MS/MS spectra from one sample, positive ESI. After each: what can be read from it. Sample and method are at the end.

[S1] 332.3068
112.112 (100) "C7H14N+", 332.305 (14) "C21H38N3+ precursor", 221.202 (7) "C14H25N2+"
Interpretation: Ion formula probably C21H38N3+. (p = 0.81). Retention time: 9.4 min.

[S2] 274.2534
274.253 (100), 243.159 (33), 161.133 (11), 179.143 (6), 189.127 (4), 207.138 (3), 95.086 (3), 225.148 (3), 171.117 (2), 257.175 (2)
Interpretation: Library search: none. Formula: undetermined. Low-mass fragments fit 161.133 C12H17+, 95.086 C7H11+. Retention time: 9.6 min.

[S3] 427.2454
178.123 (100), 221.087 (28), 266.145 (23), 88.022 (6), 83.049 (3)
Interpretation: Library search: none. Tentative formulas, best first: C22H39N2O2S2+ (score 0.65, explains 100%). Top candidate: [M+H]+ of C22H38N2O2S2. If C22H39N2O2S2+: fragments: 178.123 C11H16NO+, 88.022 C3H6NS+. Retention time: 8.6 min.

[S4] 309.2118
309.211 (100) "C16H29N4S+ precursor", 227.133 (85) "C10H19N4S+ (C6H10 lost)", 145.054 (47) "C4H9N4S+", 292.072 (8), 123.081 (3)
Interpretation: Ion formula probably C16H29N4S+. (p = 0.68). Retention time: 8.6 min.
Structure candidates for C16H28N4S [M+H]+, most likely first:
- CN(C)c1nsc(N(C2CCCCC2)C2CCCCC2)n1 (in silico) 14%
- something else 86%

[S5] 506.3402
377.188 (100) "C21H30O4P+", 433.251 (53) "C25H38O4P+ (C4H11N lost)", 321.126 (49) "C17H22O4P+", 489.313 (31) "C29H46O4P+ (NH3 lost)", 265.063 (27) "C13H14O4P+"
Interpretation: [M+NH4]+ of C29H45O4P; best candidate, uncertain: bis(2,4-ditert-butylphenyl) methyl phosphate, COP(=O)(Oc1ccc(C(C)(C)C)cc1C(C)(C)C)Oc1ccc(C(C)(C)C)cc1C(C)(C)C. (p = 0.64). Retention time: 12.0 min.
Structure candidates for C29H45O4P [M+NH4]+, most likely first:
- bis(2,4-ditert-butylphenyl) methyl phosphate, COP(=O)(Oc1ccc(C(C)(C)C)cc1C(C)(C)C)Oc1ccc(C(C)(C)C)cc1C(C)(C)C 64%
- something else 36%

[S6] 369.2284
207.102 (100) "C12H15O3+", 177.128 (85) "C12H17O+ (*Cc1cc(C)c(O)c(C(C)(C)C)c1)", 121.065 (73) "C8H9O+", 87.044 (65) "C4H7O2+", 163.076 (21) "C10H11O2+", 263.165 (15) "C16H23O3+ (*CCOC(=O)CCc1cc(C)c(O)c(C(C)(C)C)c1)", 83.049 (5) "C5H7O+", 219.138 (4) "C14H19O2+ (*C(=O)CCc1cc(C)c(O)c(C(C)(C)C)c1)", 89.060 (4) "C4H9O2+ (*CCOCCO)", 133.086 (3)
Interpretation: Likely Cc1cc(CCC(=O)OCCOCCOCCO)cc(C(C)(C)C)c1O (C20H32O6, [M+H]+). Class: Benzene and substituted derivatives. (p = 0.72). Retention time: 8.8 min.
Structure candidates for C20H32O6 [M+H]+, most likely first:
- Cc1cc(CCC(=O)OCCOCCOCCO)cc(C(C)(C)C)c1O 72%
- something else 28%

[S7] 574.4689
151.112 (100) "C10H15O+", 111.117 (92) "C8H15+", 133.102 (87) "C10H13+", 93.070 (68) "C7H9+", 199.169 (47) "C12H23O2+", 173.154 (19) "C10H21O2+", 283.264 (17) "C18H35O2+", 107.086 (12) "C8H11+", 105.071 (10) "C8H9+", 115.112 (9) "C7H15O+"
Interpretation: Ion formula probably C32H64NO7+. Another ion of the same compound would help confirm this. (p = 0.89). Retention time: 11.9 min.

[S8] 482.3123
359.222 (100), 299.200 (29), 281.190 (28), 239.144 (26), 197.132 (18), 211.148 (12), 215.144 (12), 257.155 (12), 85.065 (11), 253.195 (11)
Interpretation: C26H44NO7+; most likely C26H40O7 as [M+NH4]+. No structure assigned. Some main peaks are unassigned, so the spectrum may be mixed. Retention time: 8.4 min.

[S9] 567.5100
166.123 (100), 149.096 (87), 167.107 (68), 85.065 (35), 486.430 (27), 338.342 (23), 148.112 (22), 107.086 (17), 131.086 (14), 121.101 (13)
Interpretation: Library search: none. Tentative formulas, best first: C34H67N2O4+ (score 0.75, explains 96%). If C34H67N2O4+: peaks explained: 486.430 C32H56NO2+, 338.342 C22H44NO+, 167.107 C10H15O2+, 166.123 C10H16NO+, 149.096 C10H13O+, 148.112 C10H14N+, 131.086 C10H11+, 121.101 C9H13+, 107.086 C8H11+, 85.065 C5H9O+. Retention time: 12.4 min.

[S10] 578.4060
345.207 (100) "C21H29O4+", 231.138 (18) "C15H19O2+", 217.123 (16) "C14H17O2+", 111.117 (15) "C8H15+", 327.196 (14), 165.091 (11) "C10H13O2+", 199.112 (10) "C14H15O+", 229.122 (8) "C15H17O2+", 223.133 (8) "C13H19O3+", 309.183 (7)
Interpretation: Ion formula probably C33H56NO7+. (p = 0.60). Retention time: 12.2 min.

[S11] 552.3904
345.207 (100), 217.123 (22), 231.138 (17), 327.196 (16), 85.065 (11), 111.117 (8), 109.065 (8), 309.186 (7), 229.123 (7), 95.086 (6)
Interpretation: Ion formula probably C31H54NO7+. The call may need more than this one scan. Some main peaks are unassigned, so the spectrum may be mixed. Retention time: 11.6 min.

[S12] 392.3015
167.107 (100) "C10H15O2+", 85.065 (64) "C5H9O+", 185.118 (24) "C10H17O3+", 149.096 (16) "C10H13O+", 107.086 (14) "C8H11+", 109.065 (10) "C7H9O+", 121.101 (10) "C9H13+", 125.096 (7) "C8H13O+", 139.112 (5) "C9H15O+", 131.086 (5) "C10H11+"
Interpretation: C20H42NO6+; most likely C20H38O6 as [M+NH4]+. No structure assigned. (p = 0.90). Retention time: 9.3 min.

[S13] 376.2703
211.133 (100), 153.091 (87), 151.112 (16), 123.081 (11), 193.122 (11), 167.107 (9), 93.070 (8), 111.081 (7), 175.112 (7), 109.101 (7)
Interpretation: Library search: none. Tentative formulas, best first: C19H38NO6+ (score 0.52, explains 84%). If C19H38NO6+: assigned ions: 193.122 C12H17O2+, 175.112 C12H15O+, 167.107 C10H15O2+, 153.091 C9H13O2+, 151.112 C10H15O+, 123.081 C8H11O+, 111.081 C7H11O+, 109.101 C8H13+, 93.070 C7H9+. Retention time: 8.7 min.

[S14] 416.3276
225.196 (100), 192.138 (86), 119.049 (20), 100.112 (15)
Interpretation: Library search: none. Tentative formulas, best first: C25H42N3O2+ (score 0.87, explains 93%). Top candidate: [M+H]+ of C25H41N3O2. If C25H42N3O2+: assigned ions: 225.196 C13H25N2O+, 192.138 C12H18NO+, 119.049 C8H7O+, 100.112 C6H14N+. Retention time: 8.5 min.

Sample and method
Source given for the study: environmental samples
Acquired on: Q Exactive
Preparation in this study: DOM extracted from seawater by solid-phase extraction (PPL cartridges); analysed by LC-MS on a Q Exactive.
Method: Q Exactive LC-MS
Extract: solid-phase extraction (PPL)
Setting: coral reef
Material: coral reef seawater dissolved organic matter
Project: DOM - Curacao Coral Reef
Tags: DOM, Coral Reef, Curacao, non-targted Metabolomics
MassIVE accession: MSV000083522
